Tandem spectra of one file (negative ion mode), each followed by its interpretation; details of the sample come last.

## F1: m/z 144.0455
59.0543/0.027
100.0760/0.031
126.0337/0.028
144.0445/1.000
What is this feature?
C9H6NO-; most likely C9H7NO as [M-H]-. No structure assigned. Observed at 7.9 min. Collision energy 35.

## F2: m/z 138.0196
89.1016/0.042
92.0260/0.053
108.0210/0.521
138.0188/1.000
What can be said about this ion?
C6H4NO3-; most likely C6H5NO3 as [M-H]-. No structure assigned. Observed at 8.0 min. Collision energy 35.

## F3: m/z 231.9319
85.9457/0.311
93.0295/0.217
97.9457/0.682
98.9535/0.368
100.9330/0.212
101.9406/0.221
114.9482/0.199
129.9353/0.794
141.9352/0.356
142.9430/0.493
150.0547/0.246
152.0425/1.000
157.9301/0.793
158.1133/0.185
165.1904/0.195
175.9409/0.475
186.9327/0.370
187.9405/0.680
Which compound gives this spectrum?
Reads as inorganic or metal-containing ion. Estimated probability 0.80. Observed at 7.9 min. Collision energy 35.

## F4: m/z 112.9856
63.0628/0.037
68.9951/1.000 = CF3-
84.9899/0.146 = CF3O-
86.0241/0.039
100.9707/0.048
112.9847/0.125 = C2F3O2- (precursor)
Which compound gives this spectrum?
Likely Trifluoroacetic acid, O=C(O)C(F)(F)F (C2HF3O2, [M-H]-). Estimated probability 0.81. Observed at 8.0 min. Collision energy 35.
Structure candidates for C2HF3O2 [M-H]-, most likely first: Trifluoroacetic acid, O=C(O)C(F)(F)F: 0.81 | none of these: 0.19

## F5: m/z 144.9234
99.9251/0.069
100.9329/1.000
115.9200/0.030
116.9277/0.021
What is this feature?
Reads as inorganic or metal-containing ion. Estimated probability 0.80. Observed at 8.0 min. Collision energy 35.

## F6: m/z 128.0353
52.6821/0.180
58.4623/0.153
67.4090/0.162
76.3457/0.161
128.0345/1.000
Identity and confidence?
Best ion formula, uncertain: C5H6NO3-. A better scan would help confirm this. Observed at 7.7 min. Collision energy 35.

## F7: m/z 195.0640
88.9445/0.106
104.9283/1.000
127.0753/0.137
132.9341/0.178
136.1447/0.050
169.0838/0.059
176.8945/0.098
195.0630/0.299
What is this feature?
The ion is C8H12NaO4-. This ion alone may not settle the call. Some main peaks are unassigned, so the spectrum may be mixed. The spectrum may be mixed. Observed at 8.0 min. Collision energy 35.

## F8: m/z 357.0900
78.9584/1.000 = O3P- metaphosphate
96.9689/0.440 = H2O4P- dihydrogen phosphate
357.0871/0.585 = C11H22N2O7PS- (precursor)
Identity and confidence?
Likely Phosphopantetheine, CC(C)(COP(=O)(O)O)C(O)C(=O)NCCC(=O)NCCS (C11H23N2O7PS, [M-H]-). Likely class: Organic phosphoric acids and derivatives. Estimated probability 0.80. Observed at 7.9 min. Collision energy 35.
Structure candidates for C11H23N2O7PS [M-H]-, most likely first: Phosphopantetheine, CC(C)(COP(=O)(O)O)C(O)C(=O)NCCC(=O)NCCS: 0.80 | none of these: 0.20

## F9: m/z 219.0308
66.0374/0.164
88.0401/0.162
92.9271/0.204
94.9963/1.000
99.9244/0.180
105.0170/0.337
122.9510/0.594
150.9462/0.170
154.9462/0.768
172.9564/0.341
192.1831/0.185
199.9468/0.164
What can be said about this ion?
Reads as inorganic or metal-containing ion. Estimated probability 0.80. Observed at 7.8 min. Collision energy 35.

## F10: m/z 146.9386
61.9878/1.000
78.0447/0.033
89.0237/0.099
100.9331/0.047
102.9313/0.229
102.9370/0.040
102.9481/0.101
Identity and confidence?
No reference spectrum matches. No confident formula. The spectrum may be mixed. Observed at 7.8 min. Collision energy 35.

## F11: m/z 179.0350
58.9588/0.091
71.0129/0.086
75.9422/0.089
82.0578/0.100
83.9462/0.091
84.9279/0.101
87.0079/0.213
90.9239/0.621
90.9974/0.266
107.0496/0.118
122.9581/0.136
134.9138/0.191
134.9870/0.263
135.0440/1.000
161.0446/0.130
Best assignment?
C9H7O4-; most likely C9H8O4 as [M-H]-. No structure assigned. Some main peaks are unassigned, so the spectrum may be mixed. Observed at 8.0 min. Collision energy 35.

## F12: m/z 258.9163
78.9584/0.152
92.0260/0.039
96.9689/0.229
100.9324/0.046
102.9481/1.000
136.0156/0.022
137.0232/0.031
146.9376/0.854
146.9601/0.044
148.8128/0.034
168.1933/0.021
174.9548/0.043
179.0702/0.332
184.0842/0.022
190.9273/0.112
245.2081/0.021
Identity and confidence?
Reads as inorganic or metal-containing ion. Estimated probability 0.80. Observed at 7.7 min. Collision energy 35.

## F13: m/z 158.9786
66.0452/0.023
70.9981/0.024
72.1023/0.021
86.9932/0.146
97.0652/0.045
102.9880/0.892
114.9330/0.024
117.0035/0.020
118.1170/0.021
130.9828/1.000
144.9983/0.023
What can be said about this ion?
Reads as magnesium adduct ion (MgC3H3O6-). Estimated probability 0.86. Observed at 8.1 min. Collision energy 35.

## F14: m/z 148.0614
50.1060/0.152
52.7380/0.159
69.5472/0.157
70.0292/0.771 = C3H4NO-
75.3981/0.159
76.3296/0.193
79.6552/0.160
84.4009/0.162
91.4033/0.170
120.0658/1.000 = C4H10NO3-
134.3823/0.194
148.0604/0.228 = C5H10NO4- (precursor)
Best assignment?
Best ion formula, uncertain: C5H10NO4-. Estimated probability 0.64. Observed at 7.7 min. Collision energy 35.
Structure candidates for C5H11NO4 [M-H]-, most likely first: N-[1,3-dihydroxy-2-(hydroxymethyl)propan-2-yl]formamide, O=CNC(CO)(CO)CO: 0.19 | N-(2,3,4-trihydroxybutyl)formamide, O=CNCC(O)C(O)CO: 0.04 | none of these: 0.77

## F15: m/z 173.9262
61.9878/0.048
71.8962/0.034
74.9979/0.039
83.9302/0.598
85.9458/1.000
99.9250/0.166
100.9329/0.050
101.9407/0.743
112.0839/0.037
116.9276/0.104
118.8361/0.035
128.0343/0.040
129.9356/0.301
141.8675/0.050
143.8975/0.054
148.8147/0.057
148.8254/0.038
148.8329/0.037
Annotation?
Reads as inorganic or metal-containing ion. Estimated probability 0.80. Observed at 8.0 min. Collision energy 35.

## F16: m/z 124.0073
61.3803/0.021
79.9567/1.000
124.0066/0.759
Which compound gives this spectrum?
C2H6NO3S-; most likely C2H7NO3S as [M-H]-. No structure assigned. A better scan would help confirm this. Estimated probability 0.89. Observed at 8.0 min. Collision energy 35.
Structure candidates for C2H7NO3S [M-H]-, most likely first: Taurine, NCCS(=O)(=O)O: 0.43 | dimethylsulfamic acid, CN(C)S(=O)(=O)O: 0.03 | none of these: 0.54

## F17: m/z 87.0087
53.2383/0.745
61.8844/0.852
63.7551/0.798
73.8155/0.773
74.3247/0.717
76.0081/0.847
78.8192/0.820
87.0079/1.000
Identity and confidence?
Best ion formula, uncertain: C3H3O3-. A better scan would help confirm this. Some main peaks are unassigned, so the spectrum may be mixed. Observed at 7.7 min. Collision energy 35.

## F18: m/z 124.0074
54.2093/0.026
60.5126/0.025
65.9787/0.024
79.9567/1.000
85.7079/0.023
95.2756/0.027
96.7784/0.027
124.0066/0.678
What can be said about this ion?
C2H6NO3S-; most likely C2H7NO3S as [M-H]-. No structure assigned. A better scan would help confirm this. Estimated probability 0.89. Observed at 7.9 min. Collision energy 35.
Structure candidates for C2H7NO3S [M-H]-, most likely first: Taurine, NCCS(=O)(=O)O: 0.43 | dimethylsulfamic acid, CN(C)S(=O)(=O)O: 0.03 | none of these: 0.54

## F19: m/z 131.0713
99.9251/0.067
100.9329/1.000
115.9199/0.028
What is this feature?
Reads as inorganic or metal-containing ion. Estimated probability 0.80. The spectrum may be mixed. Observed at 7.7 min. Collision energy 35.

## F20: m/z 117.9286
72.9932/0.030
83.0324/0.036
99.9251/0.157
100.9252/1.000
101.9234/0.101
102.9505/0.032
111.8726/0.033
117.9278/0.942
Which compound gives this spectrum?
Reads as inorganic or metal-containing ion. A better scan would help confirm this. Estimated probability 0.78. Observed at 7.9 min. Collision energy 35.

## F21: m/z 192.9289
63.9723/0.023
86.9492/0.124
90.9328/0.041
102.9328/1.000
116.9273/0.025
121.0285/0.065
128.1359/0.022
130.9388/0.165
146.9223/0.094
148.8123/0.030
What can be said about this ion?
Reads as inorganic or metal-containing ion. Estimated probability 0.80. Observed at 7.8 min. Collision energy 35.

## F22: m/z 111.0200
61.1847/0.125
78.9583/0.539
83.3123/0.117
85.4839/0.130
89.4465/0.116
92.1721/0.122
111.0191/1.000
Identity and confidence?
Best ion formula, uncertain: C4H3N2O2-. A better scan would help confirm this. Observed at 7.8 min. Collision energy 35.

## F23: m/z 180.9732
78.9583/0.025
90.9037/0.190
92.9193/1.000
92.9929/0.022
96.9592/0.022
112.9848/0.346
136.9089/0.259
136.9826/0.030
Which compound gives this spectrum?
The ion is C3HF3NaO4-. This ion alone may not settle the call. Some main peaks are unassigned, so the spectrum may be mixed. The spectrum may be mixed. Observed at 7.9 min. Collision energy 35.

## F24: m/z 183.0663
92.9040/0.036
94.9164/0.163
124.0157/0.036
136.8937/0.049
138.9058/0.049
139.0755/1.000 = C8H11O2-
183.0651/0.508 = C9H11O4- (precursor)
Identity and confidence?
Best ion formula, uncertain: C9H11O4-. Estimated probability 0.50. Observed at 7.9 min. Collision energy 35.
Structure candidates for C9H12O4 [M-H]-, most likely first: bicyclo[2.2.1]heptane-2,3-dicarboxylic acid, O=C(O)C1C2CCC(C2)C1C(=O)O: 0.14 | none of these: 0.86

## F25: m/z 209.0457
76.0602/0.089
79.9567/0.095
105.0011/0.087
120.0207/0.272 = C7H4O2-•
121.0286/1.000 = C7H5O2-
124.0065/0.142
145.9302/0.091
165.0115/0.198
175.9137/0.073
177.9014/0.083
178.9099/0.222
209.0443/0.152 = C10H9O5- (precursor)
Annotation?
Best ion formula, uncertain: C10H9O5-. A better scan would help confirm this. Estimated probability 0.86. Observed at 7.8 min. Collision energy 35.

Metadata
Sample origin: Homo sapiens
Acquired on: Thermo Fusion Tribrid Orbitrap
Treatment: none (non-IBD control)
Clinical group: non-IBD control
Material: colon biopsy
Sample: chromatography: Reversed phase; ACQUITY UPLC CSH C18 (100 x 1 mm, 1.7 um); factor: Control; sample source: Biopsy
Data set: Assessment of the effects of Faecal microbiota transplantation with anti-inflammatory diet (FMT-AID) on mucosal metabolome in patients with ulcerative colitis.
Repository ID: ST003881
